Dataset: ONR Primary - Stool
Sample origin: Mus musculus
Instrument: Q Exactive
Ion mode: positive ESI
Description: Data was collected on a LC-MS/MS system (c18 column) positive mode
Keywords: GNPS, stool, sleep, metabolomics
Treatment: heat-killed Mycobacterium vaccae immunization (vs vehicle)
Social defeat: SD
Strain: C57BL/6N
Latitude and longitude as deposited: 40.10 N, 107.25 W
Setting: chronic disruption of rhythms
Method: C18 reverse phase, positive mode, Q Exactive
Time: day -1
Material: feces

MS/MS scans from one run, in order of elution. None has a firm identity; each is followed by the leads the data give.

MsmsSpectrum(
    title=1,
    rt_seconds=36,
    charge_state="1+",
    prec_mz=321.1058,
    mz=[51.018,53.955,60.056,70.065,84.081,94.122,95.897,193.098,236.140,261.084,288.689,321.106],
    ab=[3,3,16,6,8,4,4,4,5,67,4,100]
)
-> Ion formula probably C13H18N2NaO6+. A better scan would help confirm this. Confidence 0.82.
Peak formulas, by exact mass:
  m/z 321.106 C13H18N2NaO6+ precursor
  m/z 261.084 C11H14N2NaO4+ (C2H4O2 lost)
  m/z 193.098 C10H13N2O2+ (C3H5NaO4 lost)
  m/z 84.081 C5H10N+
  m/z 70.065 C4H8N+

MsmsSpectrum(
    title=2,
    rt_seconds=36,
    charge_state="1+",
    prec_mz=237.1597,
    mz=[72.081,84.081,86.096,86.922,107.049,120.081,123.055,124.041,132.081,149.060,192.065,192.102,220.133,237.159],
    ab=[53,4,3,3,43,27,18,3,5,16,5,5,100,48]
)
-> Tentatively N-(4-aminobutyl)-3-(4-hydroxyphenyl)propanimidic acid, NCCCCNC(=O)CCc1ccc(O)cc1 (C13H20N2O2, [M+H]+). Confidence 0.62.
Peak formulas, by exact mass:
  m/z 237.159 C13H21N2O2+ precursor
  m/z 220.133 C13H18NO2+ (NH3 lost)
  m/z 192.102 C11H14NO2+ (C2H7N lost)
  m/z 149.060 C9H9O2+ (C4H12N2 lost)
  m/z 132.081 C9H10N+ (C4H11NO2 lost)
  m/z 123.055 C6H7N2O+ (C7H14O lost)
  m/z 120.081 C8H10N+ (C5H11NO2 lost)
  m/z 107.049 C7H7O+ (C6H14N2O lost)
  m/z 84.081 C5H10N+ (C8H11NO2 lost)
  m/z 72.081 C4H10N+ (C9H11NO2 lost)
Structure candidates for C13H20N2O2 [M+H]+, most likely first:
  62% N-(4-aminobutyl)-3-(4-hydroxyphenyl)propanimidic acid, NCCCCNC(=O)CCc1ccc(O)cc1
  4% N-(4-aminobutyl)-3-(2-hydroxyphenyl)propanamide, NCCCCNC(=O)CCc1ccccc1O
  34% other

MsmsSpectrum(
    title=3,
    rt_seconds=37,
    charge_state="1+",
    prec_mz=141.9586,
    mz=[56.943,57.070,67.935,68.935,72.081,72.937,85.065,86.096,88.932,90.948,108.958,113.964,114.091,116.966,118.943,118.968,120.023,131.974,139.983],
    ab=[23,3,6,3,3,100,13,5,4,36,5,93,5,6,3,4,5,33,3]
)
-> Likely inorganic or metal-containing ion. Confidence 0.80.

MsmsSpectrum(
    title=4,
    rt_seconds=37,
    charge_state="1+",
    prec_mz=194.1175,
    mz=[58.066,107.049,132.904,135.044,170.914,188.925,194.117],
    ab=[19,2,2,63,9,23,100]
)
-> [M]+ of C11H16NO2; a weak lead is (4-carboxyphenyl)methyl-trimethylazanium, C[N+](C)(C)Cc1ccc(C(=O)O)cc1 or something close to it. Confidence 0.52.
Peak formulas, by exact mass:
  m/z 194.117 C11H16NO2+ precursor
  m/z 135.044 C8H7O2+ (C3H9N lost)
  m/z 58.066 C3H8N+ (C8H8O2 lost)
Structure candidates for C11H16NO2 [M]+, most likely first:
  39% (4-carboxyphenyl)methyl-trimethylazanium, C[N+](C)(C)Cc1ccc(C(=O)O)cc1
  3% (3-carboxyphenyl)methyl-trimethylazanium, C[N+](C)(C)Cc1cccc(C(=O)O)c1
  58% other

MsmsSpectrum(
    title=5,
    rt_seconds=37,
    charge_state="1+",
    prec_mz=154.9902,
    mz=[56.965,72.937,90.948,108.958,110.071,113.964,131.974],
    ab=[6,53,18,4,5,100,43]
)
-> Likely inorganic or metal-containing ion. Confidence 0.80.

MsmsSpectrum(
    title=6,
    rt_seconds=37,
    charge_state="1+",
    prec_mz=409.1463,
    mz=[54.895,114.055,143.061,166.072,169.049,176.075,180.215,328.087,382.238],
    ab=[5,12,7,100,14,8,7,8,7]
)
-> Low-mass fragments fit 166.072 C6H8N5O+, 143.061 C9H7N2+, 114.055 C5H8NO2+. Tentative formulas, best first: C16H21N6O7+, score 0.14. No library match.

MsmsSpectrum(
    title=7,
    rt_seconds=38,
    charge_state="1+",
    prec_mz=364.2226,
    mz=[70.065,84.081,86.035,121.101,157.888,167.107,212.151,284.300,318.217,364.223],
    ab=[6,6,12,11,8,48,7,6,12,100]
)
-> Ion formula probably C19H30N3O4+. A better scan would help confirm this. Confidence 0.80.
Peak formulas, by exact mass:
  m/z 364.223 C19H30N3O4+ precursor
  m/z 318.217 C18H28N3O2+ (CH2O2 lost)
  m/z 167.107 C10H15O2+ (C9H15N3O2 lost)
  m/z 121.101 C9H13+
  m/z 84.081 C5H10N+
  m/z 70.065 C4H8N+

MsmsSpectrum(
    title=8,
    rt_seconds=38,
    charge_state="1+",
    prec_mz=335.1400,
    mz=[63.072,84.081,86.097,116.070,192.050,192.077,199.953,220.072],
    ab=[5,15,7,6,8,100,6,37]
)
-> Low-mass fragments fit 86.097 C5H12N+, 84.081 C5H10N+. Formula: undetermined. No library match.

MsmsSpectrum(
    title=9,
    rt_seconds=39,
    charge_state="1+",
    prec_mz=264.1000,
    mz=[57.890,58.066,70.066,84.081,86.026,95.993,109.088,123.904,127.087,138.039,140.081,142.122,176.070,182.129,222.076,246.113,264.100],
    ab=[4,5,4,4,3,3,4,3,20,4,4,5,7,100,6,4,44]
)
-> Low-mass fragments fit 127.087 C6H11N2O+, 58.066 C3H8N+. Formula: undetermined. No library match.

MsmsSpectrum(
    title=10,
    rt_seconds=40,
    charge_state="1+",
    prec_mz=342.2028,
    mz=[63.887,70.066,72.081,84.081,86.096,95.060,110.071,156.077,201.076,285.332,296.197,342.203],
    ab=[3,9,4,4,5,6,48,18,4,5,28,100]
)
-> Ion C16H28N3O5+, likely [M+H]+ of C16H27N3O5; structure open. Confidence 0.86.
Peak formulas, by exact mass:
  m/z 342.203 C16H28N3O5+ precursor
  m/z 296.197 C15H26N3O3+ (CH2O2 lost)
  m/z 201.076 C9H13O5+ (C7H15N3 lost)
  m/z 156.077 C6H10N3O2+ (C10H18O3 lost)
  m/z 110.071 C5H8N3+
  m/z 95.060 C5H7N2+
  m/z 86.096 C5H12N+
  m/z 84.081 C5H10N+
  m/z 72.081 C4H10N+
  m/z 70.066 C4H8N+
Structure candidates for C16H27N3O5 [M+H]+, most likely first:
  16% O=C(CC(O)CCCCCCCO)NC(Cc1cnc[nH]1)C(=O)O (in silico)
  84% other

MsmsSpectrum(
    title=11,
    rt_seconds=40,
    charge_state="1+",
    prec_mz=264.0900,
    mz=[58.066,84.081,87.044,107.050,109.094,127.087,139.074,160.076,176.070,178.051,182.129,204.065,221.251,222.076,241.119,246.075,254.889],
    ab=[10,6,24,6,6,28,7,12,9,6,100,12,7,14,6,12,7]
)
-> Low-mass fragments fit 87.044 C4H7O2+, 84.081 C5H10N+, 58.066 C3H8N+. Formula: undetermined. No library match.

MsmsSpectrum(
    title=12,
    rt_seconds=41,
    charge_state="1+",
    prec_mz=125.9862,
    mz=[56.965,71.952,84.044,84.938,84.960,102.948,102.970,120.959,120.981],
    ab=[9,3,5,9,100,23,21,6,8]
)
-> Likely inorganic or metal-containing ion. Confidence 0.80.

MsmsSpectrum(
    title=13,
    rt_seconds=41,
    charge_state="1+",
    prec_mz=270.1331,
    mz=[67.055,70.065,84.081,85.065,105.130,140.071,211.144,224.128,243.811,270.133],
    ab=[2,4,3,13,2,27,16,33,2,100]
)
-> Ion formula probably C13H20NO5+. Confidence 0.82.
Peak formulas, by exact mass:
  m/z 270.133 C13H20NO5+ precursor
  m/z 224.128 C12H18NO3+ (CH2O2 lost)
  m/z 140.071 C7H10NO2+ (C6H10O3 lost)
  m/z 85.065 C5H9O+ (C8H11NO4 lost)
  m/z 84.081 C5H10N+ (C8H10O5 lost)
  m/z 70.065 C4H8N+
  m/z 67.055 C5H7+

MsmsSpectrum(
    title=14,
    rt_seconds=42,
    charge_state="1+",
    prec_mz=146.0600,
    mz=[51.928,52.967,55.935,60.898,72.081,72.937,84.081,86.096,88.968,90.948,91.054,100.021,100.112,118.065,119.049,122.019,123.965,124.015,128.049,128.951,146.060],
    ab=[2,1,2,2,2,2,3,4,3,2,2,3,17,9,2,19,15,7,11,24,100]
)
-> Composition C9H8NO+; not identified further.

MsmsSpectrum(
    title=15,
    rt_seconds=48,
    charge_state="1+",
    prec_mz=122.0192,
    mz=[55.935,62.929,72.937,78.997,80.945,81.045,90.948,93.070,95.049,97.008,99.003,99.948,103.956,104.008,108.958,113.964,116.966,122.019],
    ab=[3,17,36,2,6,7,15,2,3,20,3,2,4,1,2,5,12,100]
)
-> Formula: undetermined. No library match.

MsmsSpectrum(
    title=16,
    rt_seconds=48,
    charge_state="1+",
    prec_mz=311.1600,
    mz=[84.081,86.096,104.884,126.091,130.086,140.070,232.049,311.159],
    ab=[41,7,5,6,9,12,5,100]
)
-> Ion C15H23N2O5+, likely [M+H]+ of C15H22N2O5; structure open. Confidence 0.84.
Peak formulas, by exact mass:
  m/z 311.159 C15H23N2O5+ precursor
  m/z 140.070 C7H10NO2+ (C8H13NO3 lost)
  m/z 130.086 C6H12NO2+ (C9H11NO3 lost)
  m/z 126.091 C7H12NO+ (C8H11NO4 lost)
  m/z 86.096 C5H12N+
  m/z 84.081 C5H10N+

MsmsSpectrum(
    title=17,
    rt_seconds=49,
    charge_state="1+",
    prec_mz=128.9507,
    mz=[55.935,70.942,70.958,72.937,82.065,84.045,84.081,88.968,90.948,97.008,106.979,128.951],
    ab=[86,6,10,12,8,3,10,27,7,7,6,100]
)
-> Likely inorganic or metal-containing ion. Confidence 0.80.

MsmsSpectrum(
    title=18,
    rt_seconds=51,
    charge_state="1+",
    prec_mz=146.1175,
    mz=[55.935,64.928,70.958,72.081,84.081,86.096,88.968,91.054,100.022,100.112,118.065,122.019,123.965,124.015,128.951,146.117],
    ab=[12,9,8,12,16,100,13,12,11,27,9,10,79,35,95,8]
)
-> Composition C7H16NO2+; not identified further. Much of the strong signal is not assigned to this ion.

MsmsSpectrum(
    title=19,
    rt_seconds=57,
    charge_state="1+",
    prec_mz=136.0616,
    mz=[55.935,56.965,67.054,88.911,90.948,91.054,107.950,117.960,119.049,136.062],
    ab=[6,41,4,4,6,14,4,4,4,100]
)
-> Composition C5H6N5+; not identified further.
